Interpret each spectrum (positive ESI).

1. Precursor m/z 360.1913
70.0655 100 C4H8N+
86.0965 5 C5H12N+
98.0601 4
116.0707 18 C5H10NO2+
120.0809 39 C8H10N+
201.1234 6 C9H17N2O3+
213.1235 63 C10H17N2O3+
217.1338 42 C13H17N2O+
245.1287 31 C14H17N2O2+
360.1920 7 C19H26N3O4+ (precursor)
Which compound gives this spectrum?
[M+H]+ of C19H25N3O4; probably Phe-Pro-Pro, NC(Cc1ccccc1)C(=O)N1CCCC1C(=O)N1CCCC1C(=O)O or a near isomer. Class: Polypeptides. Estimated probability 0.74. It comes off at 4.0 min.
Chance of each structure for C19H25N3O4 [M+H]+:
  0.74 Phe-Pro-Pro, NC(Cc1ccccc1)C(=O)N1CCCC1C(=O)N1CCCC1C(=O)O
  0.26 not listed

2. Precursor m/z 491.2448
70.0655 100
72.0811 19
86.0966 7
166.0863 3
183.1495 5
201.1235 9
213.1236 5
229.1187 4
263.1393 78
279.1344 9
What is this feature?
Fragments with one fitting formula: 86.0966 C5H12N+, 72.0811 C4H10N+, 70.0655 C4H8N+. Commonly read as 70.0655 (proline immonium), though other structures fit. Candidate ion formulas, none certain: C18H39N2O13+ 0.12. It comes off at 4.0 min.

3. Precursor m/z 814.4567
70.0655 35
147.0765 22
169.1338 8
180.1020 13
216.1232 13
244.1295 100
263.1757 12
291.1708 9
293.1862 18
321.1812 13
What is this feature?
Fragments with one fitting formula: 169.1338 C9H17N2O+, 147.0765 C5H11N2O3+, 70.0655 C4H8N+. Commonly read as 70.0655 (proline immonium), though other structures fit. It comes off at 4.1 min.

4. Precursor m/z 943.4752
70.0655 70 C4H8N+
72.0811 21 C4H10N+
86.0966 17 C5H12N+
127.0869 12 C6H11N2O+
155.0816 64 C7H11N2O2+
186.1239 27 C8H16N3O2+
256.1302 15
284.1245 100 C12H18N3O5+
369.2139 15
397.2091 18
What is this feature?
Ion formula probably C40H67N10O16+. Estimated probability 0.74. It comes off at 4.1 min.

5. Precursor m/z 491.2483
70.0655 94 C4H8N+
72.0811 20 C4H10N+
102.0551 4
120.0808 3
166.0865 4
201.1235 10 C9H17N2O3+
213.1237 4
229.1185 6 C10H17N2O4+
263.1393 100 C14H19N2O3+
279.1347 3
What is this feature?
Likely formula C24H34N4O7 ([M+H]+, ion C24H35N4O7+). This scan alone may not settle the call. Estimated probability 0.87. It comes off at 4.1 min.
Chance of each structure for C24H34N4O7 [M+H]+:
  0.14 CC(C)C(NC(=O)C(N)CCC(=O)O)C(=O)N1CCCC1C(=O)NC(Cc1ccccc1)C(=O)O (in silico)
  0.08 CCC(C)C(NC(=O)C(N)CC(=O)O)C(=O)N1CCCC1C(=O)NC(Cc1ccccc1)C(=O)O
  0.78 not listed

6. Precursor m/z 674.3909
70.0655 100 C4H8N+
86.0965 14 C5H12N+
120.0810 16 C8H10N+
171.0765 7 C7H11N2O3+
183.1495 15 C10H19N2O+
200.1034 12 C8H14N3O3+
201.0874 8 C8H13N2O4+
217.1342 12 C13H17N2O+
403.2685 14 C21H39O7+
674.3845 11 C33H52N7O8+ (precursor)
Annotation?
Ion formula probably C33H52N7O8+. This scan alone may not settle the call. Estimated probability 0.68. It comes off at 4.1 min.

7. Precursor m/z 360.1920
70.0655 100 C4H8N+
98.0601 3
116.0707 19 C5H10NO2+
120.0809 38 C8H10N+
213.1236 65 C10H17N2O3+
217.1339 45 C13H17N2O+
245.1288 37 C14H17N2O2+
360.1924 7 C19H26N3O4+ (precursor)
Annotation?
[M+H]+ of C19H25N3O4; probably Phe-Pro-Pro, NC(Cc1ccccc1)C(=O)N1CCCC1C(=O)N1CCCC1C(=O)O or a near isomer. Class: Polypeptides. Estimated probability 0.74. It comes off at 4.1 min.
Chance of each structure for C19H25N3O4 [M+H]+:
  0.74 Phe-Pro-Pro, NC(Cc1ccccc1)C(=O)N1CCCC1C(=O)N1CCCC1C(=O)O
  0.26 not listed

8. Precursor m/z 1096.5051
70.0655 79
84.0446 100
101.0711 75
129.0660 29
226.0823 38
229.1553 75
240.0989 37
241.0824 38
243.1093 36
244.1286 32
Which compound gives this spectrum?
Fragments with one fitting formula: 129.0660 C5H9N2O2+, 101.0711 C4H9N2O+, 84.0446 C4H6NO+, 70.0655 C4H8N+. Commonly read as 84.0446 (glutamate or glutamine fragment), 70.0655 (proline immonium), though other structures fit. It comes off at 4.2 min.

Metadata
Sample origin: Bacteroides thetaiotaomicron
Mass spectrometer: Q Exactive
Preparation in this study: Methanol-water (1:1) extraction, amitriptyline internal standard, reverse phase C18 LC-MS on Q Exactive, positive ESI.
Run details: dose: 50 uL; treatment: none (BHI only); strain: VPI-5482; material: culture supernatant; extract: methanol-water (1:1); medium: diluted BHI; setting: anaerobic; time: 0 h; method: C18 reverse phase, positive ESI, Q Exactive
Study: Bacteroides thetaiotaomicron
Tags: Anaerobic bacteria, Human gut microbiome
